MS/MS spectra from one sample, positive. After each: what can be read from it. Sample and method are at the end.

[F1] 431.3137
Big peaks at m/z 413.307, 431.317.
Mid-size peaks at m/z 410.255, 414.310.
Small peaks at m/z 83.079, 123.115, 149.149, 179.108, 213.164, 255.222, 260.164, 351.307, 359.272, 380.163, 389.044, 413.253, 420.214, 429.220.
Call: Best ion formula, uncertain: C27H43O4+. A better scan would help confirm this. Confidence 0.75. It comes off at 230 s.
Assigned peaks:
m/z 431.317 C27H43O4+ (precursor)
m/z 413.307 C27H41O3+ (H2O lost)
m/z 359.272 C27H35+ (H8O4 lost)
m/z 351.307 C26H39+ (CH4O4 lost)
m/z 213.164 C16H21+
m/z 123.115 C9H15+

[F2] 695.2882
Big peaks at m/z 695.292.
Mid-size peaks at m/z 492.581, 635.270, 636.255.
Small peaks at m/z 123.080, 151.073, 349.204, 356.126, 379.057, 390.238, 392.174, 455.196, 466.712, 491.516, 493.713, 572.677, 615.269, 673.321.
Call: Best ion formula, uncertain: C32H48NaO15+. A better scan would help confirm this. It comes off at 230 s.

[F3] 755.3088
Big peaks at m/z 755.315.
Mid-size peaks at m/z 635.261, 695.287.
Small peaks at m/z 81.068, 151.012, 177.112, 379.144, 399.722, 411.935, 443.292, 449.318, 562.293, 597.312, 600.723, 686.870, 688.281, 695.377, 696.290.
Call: Best ion formula, uncertain: C34H52NaO17+. A better scan would help confirm this. Confidence 0.74. It comes off at 231 s.
Assigned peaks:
m/z 755.315 C34H52NaO17+ (precursor)
m/z 177.112 C8H17O4+

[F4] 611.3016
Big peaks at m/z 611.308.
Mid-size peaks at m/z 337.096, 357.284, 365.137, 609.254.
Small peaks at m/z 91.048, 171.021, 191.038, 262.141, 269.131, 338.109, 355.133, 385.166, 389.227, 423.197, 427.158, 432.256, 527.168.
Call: Ion formula C29H48NaO12+; adduct and structure open. Another ion of the same compound would help confirm this. It comes off at 233 s.

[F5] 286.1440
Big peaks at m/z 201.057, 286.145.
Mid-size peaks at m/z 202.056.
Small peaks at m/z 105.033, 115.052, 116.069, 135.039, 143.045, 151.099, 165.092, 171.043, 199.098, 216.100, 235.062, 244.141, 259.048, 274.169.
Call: Ion formula C17H20NO3+; adduct and structure open. A better scan would help confirm this. It comes off at 233 s.

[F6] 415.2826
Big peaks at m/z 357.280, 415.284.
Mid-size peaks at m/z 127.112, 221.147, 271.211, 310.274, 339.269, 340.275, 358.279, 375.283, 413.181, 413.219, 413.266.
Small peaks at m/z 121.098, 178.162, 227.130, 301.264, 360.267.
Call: Best ion formula, uncertain: C24H40NaO4+. Class: Steroids and steroid derivatives. Confidence 0.66. It comes off at 235 s.
Assigned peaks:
m/z 415.284 C24H40NaO4+ (precursor)
m/z 357.280 C24H37O2+ (H3NaO2 lost)
m/z 339.269 C24H35O+ (H5NaO3 lost)
m/z 127.112 C8H15O+

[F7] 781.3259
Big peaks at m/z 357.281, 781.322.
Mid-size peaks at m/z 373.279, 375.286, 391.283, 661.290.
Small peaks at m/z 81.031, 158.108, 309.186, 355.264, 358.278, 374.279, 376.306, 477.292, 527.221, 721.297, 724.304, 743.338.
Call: Best ion formula, uncertain: C36H54NaO17+. A better scan would help confirm this. It comes off at 235 s.

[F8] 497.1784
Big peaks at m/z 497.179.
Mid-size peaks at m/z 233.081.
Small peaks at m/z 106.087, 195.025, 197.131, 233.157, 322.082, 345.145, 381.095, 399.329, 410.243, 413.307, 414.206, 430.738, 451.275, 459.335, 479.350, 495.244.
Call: Ion C25H30NaO9+, likely [M+Na]+ of C25H30O9; structure open. A better scan would help confirm this. Confidence 0.86. It comes off at 237 s.
Assigned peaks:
m/z 497.179 C25H30NaO9+ (precursor)
m/z 381.095 C19H18NaO7+ (C6H12O2 lost)
m/z 233.081 C13H13O4+
m/z 195.025 C7H8NaO5+

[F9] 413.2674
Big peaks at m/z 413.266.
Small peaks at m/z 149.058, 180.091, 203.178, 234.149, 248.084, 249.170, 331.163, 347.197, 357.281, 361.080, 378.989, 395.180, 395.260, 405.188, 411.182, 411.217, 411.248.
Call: Best ion formula, uncertain: C24H38NaO4+. A better scan would help confirm this. It comes off at 238 s.

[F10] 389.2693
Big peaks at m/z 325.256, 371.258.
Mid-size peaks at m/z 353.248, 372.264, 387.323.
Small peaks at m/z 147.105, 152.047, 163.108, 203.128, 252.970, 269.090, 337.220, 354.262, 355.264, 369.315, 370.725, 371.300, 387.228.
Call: Ion C24H37O4+, likely [M+H]+ of C24H36O4; structure open. Confidence 0.84. It comes off at 239 s.
Candidates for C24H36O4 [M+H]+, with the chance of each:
0.10 3,12-Diketocholanic acid, CC(CCC(=O)O)C1CCC2C3CCC4CC(=O)CCC4(C)C3CC(=O)C12C
0.90 not listed
Assigned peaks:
m/z 371.258 C24H35O3+ (H2O lost)
m/z 353.248 C24H33O2+ (2 H2O lost)
m/z 203.128 C10H19O4+ (C14H18 lost)

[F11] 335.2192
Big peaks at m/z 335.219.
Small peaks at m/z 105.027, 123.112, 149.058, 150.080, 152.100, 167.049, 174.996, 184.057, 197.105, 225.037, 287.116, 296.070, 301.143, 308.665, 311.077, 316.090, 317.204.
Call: Best ion formula, uncertain: C18H32NaO4+. A better scan would help confirm this. It comes off at 243 s.

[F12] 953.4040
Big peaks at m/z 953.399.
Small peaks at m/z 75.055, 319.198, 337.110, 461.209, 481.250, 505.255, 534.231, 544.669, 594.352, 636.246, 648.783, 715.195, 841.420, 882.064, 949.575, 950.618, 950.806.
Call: Best ion formula, uncertain: C44H66NaO21+. A better scan would help confirm this. Confidence 0.71. It comes off at 246 s.

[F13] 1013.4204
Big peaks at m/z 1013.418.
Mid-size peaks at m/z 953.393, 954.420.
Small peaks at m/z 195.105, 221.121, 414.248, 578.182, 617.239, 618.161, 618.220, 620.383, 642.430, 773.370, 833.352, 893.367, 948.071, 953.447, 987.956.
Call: Best ion formula, uncertain: C46H70NaO23+. A better scan would help confirm this. Confidence 0.72. It comes off at 247 s.
Assigned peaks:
m/z 1013.418 C46H70NaO23+ (precursor)
m/z 953.393 C44H66NaO21+ (C2H4O2 lost)
m/z 833.352 C40H58NaO17+ (C6H12O6 lost)

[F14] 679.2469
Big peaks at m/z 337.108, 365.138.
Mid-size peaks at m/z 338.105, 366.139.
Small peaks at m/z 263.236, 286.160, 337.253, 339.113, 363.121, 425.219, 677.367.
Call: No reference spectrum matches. Ranked ion formulas (unconfirmed): C29H43O18+ (87% of fragment height). It comes off at 253 s.

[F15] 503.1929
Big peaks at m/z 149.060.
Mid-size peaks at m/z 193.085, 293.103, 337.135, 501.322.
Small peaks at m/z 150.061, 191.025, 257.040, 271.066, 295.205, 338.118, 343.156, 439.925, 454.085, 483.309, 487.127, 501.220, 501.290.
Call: Ion C26H31O10+, likely [M+H]+ of C26H30O10; structure open. A better scan would help confirm this. Confidence 0.90. It comes off at 254 s.
Candidates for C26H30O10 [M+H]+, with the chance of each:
0.20 O=C(CCC(=O)OCCOCCOC(=O)c1ccccc1)OCCOCCOC(=O)c1ccccc1 (in silico)
0.80 not listed
Assigned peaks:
m/z 295.205 C21H27O+
m/z 293.103 C15H17O6+
m/z 271.066 C8H15O10+
m/z 193.085 C11H13O3+
m/z 149.060 C9H9O2+

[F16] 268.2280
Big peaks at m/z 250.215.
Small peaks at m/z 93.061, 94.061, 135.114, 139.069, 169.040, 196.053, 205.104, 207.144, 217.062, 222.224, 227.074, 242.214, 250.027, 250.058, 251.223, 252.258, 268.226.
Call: Best ion formula, uncertain: C16H30NO2+. Confidence 0.84. It comes off at 254 s.
Assigned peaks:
m/z 268.226 C16H30NO2+ (precursor)
m/z 250.215 C16H28NO+ (H2O lost)

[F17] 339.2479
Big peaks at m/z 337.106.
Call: Best ion formula, uncertain: C18H36NaO4+. A better scan would help confirm this. Some main peaks are unassigned, so the spectrum may be mixed. It comes off at 254 s.

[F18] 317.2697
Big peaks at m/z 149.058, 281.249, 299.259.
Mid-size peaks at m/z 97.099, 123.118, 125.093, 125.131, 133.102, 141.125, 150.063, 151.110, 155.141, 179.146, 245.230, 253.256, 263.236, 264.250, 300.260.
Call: Ion C18H37O4+, likely [M+H]+ of C18H36O4; structure open. Some main peaks are unassigned, so the spectrum may be mixed. It comes off at 255 s.

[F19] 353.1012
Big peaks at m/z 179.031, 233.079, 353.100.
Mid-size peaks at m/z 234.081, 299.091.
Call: Ion C18H18NaO6+, likely [M+Na]+ of C18H18O6; structure open. A better scan would help confirm this. Confidence 0.84. It comes off at 256 s.
Candidates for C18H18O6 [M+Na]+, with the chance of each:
0.18 O=C(OCCOCCOC(=O)c1ccccc1O)c1ccccc1 (in silico)
0.82 not listed

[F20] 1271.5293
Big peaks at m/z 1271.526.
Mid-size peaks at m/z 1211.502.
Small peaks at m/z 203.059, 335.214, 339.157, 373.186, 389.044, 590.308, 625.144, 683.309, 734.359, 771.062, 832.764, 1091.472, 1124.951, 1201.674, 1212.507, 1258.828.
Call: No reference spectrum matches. No confident formula. Mass differences fit C2H4O2 to 1211.502, C6H12O6 to 1091.472. It comes off at 258 s.

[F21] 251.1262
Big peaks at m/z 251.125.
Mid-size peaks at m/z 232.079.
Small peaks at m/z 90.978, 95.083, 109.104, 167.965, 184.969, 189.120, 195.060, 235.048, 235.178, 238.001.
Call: Best ion formula, uncertain: C12H20NaO4+. A better scan would help confirm this. It comes off at 259 s.

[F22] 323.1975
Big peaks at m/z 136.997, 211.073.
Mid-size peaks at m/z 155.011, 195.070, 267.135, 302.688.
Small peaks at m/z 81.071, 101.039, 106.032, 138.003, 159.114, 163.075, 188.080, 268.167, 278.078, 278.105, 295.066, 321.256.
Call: Best ion formula, uncertain: C15H32O5P+. A better scan would help confirm this. Some main peaks are unassigned, so the spectrum may be mixed. It comes off at 264 s.

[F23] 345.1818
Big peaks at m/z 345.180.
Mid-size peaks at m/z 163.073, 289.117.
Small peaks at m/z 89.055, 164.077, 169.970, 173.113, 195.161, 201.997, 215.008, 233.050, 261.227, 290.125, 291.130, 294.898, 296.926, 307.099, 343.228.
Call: Best ion formula, uncertain: C19H25N2O4+. A better scan would help confirm this. It comes off at 264 s.

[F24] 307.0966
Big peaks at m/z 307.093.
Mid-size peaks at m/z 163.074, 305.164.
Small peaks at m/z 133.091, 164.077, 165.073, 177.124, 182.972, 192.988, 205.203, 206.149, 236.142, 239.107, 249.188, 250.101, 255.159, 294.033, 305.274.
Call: Best ion formula, uncertain: C17H16NaO4+. A better scan would help confirm this. It comes off at 265 s.

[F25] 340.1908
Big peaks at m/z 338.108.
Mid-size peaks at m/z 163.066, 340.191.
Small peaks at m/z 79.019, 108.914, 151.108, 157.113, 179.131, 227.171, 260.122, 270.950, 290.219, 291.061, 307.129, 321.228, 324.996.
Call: Best ion formula, uncertain: C21H26NO3+. A better scan would help confirm this. Some main peaks are unassigned, so the spectrum may be mixed. It comes off at 266 s.

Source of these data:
Species: Homo sapiens
Instrument: maXis
Clinical group: healthy
Material: feces
Data set: DrugMetabolism
